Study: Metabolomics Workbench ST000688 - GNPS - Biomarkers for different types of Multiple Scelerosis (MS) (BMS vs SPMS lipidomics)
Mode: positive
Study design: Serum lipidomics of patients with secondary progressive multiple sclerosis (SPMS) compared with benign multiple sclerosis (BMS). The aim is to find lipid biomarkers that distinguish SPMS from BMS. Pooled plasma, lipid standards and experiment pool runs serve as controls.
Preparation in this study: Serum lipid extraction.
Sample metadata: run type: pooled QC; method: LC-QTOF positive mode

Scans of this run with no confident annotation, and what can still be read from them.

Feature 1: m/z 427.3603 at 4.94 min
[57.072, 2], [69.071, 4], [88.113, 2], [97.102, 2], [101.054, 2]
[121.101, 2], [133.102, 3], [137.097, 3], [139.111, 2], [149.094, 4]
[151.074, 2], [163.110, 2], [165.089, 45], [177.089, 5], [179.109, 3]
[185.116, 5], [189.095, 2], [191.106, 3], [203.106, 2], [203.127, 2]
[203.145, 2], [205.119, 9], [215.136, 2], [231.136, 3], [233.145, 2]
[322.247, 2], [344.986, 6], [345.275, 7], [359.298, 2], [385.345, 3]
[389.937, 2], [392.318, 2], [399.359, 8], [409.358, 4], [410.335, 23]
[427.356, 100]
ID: Best ion formula, uncertain: C29H47O2+. Likely class: Prenol lipids. Confidence 0.81.
Structure candidates for C29H46O2 [M+H]+, most likely first: CC(C)=CCCC(C)=CCCC(C)CCCC1(C)CCc2c(C)c(O)c(C)c(C)c2O1 (0.47); C=CC(C(C)CCC=C(C)CCCC(C)C)C1(C)CCc2c(C)c(O)c(C)c(C)c2O1 (0.04); none of these (0.49)

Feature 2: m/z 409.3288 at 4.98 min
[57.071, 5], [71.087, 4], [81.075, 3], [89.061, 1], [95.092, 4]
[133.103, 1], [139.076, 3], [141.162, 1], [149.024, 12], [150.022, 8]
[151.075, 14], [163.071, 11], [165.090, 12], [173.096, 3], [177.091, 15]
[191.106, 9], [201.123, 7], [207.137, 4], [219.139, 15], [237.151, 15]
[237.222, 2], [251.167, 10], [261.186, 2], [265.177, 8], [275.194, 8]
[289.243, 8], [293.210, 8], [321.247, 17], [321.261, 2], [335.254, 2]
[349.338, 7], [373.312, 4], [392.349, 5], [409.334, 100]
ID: Low-mass fragments fit 141.162 C10H21+, 57.071 C4H9+. Formula: undetermined. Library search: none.

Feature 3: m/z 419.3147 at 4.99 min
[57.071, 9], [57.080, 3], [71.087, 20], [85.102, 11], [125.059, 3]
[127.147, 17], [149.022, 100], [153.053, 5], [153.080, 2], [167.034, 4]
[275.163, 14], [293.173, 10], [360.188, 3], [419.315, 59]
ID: Likely Diisononyl phthalate, CC(C)CCCCCCOC(=O)c1ccccc1C(=O)OCCCCCCC(C)C or a close isomer (C26H42O4, [M+H]+). Likely class: Benzene and substituted derivatives. Confidence 0.76.
Structure candidates for C26H42O4 [M+H]+, most likely first: Diisononyl phthalate, CC(C)CCCCCCOC(=O)c1ccccc1C(=O)OCCCCCCC(C)C (0.76); Bis(3,5,5-trimethylhexyl) phthalate, CC(CCOC(=O)c1ccccc1C(=O)OCCC(C)CC(C)(C)C)CC(C)(C)C (0.08); none of these (0.16)

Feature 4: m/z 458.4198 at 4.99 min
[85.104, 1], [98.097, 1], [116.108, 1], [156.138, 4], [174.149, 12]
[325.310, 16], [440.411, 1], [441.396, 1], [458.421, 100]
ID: The ion is C27H56NO4+. Likely class: Fatty Acyls. This scan alone may not settle the call. Confidence 0.96.

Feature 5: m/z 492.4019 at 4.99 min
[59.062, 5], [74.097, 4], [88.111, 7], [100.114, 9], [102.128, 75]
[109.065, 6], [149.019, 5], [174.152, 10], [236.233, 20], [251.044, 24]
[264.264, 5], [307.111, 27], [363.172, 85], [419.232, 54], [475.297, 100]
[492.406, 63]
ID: Low-mass fragments fit 109.065 C7H9O+, 102.128 C6H16N+, 88.111 C5H14N+. Formula: undetermined. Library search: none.

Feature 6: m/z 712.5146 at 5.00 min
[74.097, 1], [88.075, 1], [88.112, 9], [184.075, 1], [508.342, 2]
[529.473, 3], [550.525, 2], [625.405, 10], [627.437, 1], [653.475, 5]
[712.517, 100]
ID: Low-mass fragments fit 88.112 C5H14N+, 88.075 C4H10NO+, 74.097 C4H12N+. Formula candidates: C43H70NO7+, score 0.57. Top candidate: [M+H]+ of C43H69NO7. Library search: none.

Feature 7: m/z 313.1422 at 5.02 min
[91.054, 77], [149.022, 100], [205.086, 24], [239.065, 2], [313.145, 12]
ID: Tentatively Benzyl butyl phthalate, CCCCOC(=O)c1ccccc1C(=O)OCc1ccccc1 or a related isomer (C19H20O4, [M+H]+). Likely class: Benzene and substituted derivatives. Confidence 0.58.
Structure candidates for C19H20O4 [M+H]+, most likely first: Benzyl butyl phthalate, CCCCOC(=O)c1ccccc1C(=O)OCc1ccccc1 (0.58); none of these (0.42)

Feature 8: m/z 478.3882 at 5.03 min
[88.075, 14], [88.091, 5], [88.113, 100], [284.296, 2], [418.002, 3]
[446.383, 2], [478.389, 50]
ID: The ion is C29H52NO4+. This scan alone may not settle the call. Confidence 0.90.

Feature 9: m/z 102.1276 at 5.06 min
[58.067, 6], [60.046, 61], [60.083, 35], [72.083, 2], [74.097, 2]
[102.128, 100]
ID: Best ion formula, uncertain: C6H16N+.

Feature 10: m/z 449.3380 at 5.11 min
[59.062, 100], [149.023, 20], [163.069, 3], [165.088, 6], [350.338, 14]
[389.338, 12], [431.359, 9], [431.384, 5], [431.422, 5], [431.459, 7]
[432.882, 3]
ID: Best ion formula, uncertain: C26H45N2O4+. This scan alone may not settle the call.

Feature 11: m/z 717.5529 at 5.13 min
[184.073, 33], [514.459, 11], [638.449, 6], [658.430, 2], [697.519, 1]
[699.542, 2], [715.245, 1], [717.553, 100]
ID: Best ion formula, uncertain: C39H78N2O7P+. Confidence 0.66.

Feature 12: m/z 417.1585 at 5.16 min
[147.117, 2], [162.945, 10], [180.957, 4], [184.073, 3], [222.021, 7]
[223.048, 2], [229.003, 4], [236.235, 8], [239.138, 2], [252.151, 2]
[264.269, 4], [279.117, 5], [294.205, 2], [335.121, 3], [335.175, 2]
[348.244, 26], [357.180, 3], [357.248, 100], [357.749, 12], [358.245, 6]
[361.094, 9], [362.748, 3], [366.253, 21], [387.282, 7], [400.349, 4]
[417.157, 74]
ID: Best ion formula, uncertain: C19H31O6P2+. Much of the strong signal is not assigned to this ion.

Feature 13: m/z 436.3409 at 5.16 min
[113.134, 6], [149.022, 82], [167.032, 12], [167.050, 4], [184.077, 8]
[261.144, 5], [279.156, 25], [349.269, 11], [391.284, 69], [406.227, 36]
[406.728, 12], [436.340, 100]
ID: Best ion formula, uncertain: C26H46NO4+. Likely class: Benzene and substituted derivatives. Confidence 0.79.
Structure candidates for C26H42O4 [M+NH4]+, most likely first: 2-octadecoxycarbonylbenzoic acid, CCCCCCCCCCCCCCCCCCOC(=O)c1ccccc1C(=O)O (0.08); Octyl decyl phthalate, CCCCCCCCCCOC(=O)c1ccccc1C(=O)OCCCCCCCC (0.04); none of these (0.88)

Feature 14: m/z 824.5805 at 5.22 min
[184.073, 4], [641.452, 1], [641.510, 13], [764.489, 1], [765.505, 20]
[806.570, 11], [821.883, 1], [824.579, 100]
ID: Mass differences fit H2O to 806.570, C3H9N to 765.505. Tentatively the lipid PC 38:5;O (C46H82NO9P, [M+H]+). Confidence 0.59.

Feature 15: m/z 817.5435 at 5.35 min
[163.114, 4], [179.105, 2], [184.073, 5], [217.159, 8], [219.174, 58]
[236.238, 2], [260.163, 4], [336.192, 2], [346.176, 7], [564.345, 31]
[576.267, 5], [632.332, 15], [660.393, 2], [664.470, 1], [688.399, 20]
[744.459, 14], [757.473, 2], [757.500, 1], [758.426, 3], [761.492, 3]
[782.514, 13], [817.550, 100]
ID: Ion C48H73N4O7+, likely [M+NH4]+ of C48H69N3O7; structure open. Likely class: Benzene and substituted derivatives. Confidence 0.73.
Structure candidates for C48H69N3O7 [M+NH4]+, most likely first: CC(C)(C)c1cc(Cn2c(=O)n(Cc3cc(C(C)(C)C)c(O)c(C(C)(C)C)c3)c(=O)n(C(O)c3cc(C(C)(C)C)c(O)c(C(C)(C)C)c3)c2=O)cc(C(C)(C)C)c1O (in silico) (0.12); CC(C)(C)c1cc(Cn2c(=O)n(Cc3cc(C(C)(C)C)c(O)c(C(C)(C)C)c3)c(=O)n(Cc3cc(C(C)(C)C)c(O)c(C(C)(C)CO)c3)c2=O)cc(C(C)(C)C)c1O (in silico) (0.04); none of these (0.84)

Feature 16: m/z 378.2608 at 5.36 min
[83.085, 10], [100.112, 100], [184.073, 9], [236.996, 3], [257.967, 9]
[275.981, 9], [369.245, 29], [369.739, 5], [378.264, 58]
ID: Low-mass fragments fit 100.112 C6H14N+, 83.085 C6H11+. Formula: undetermined. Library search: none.
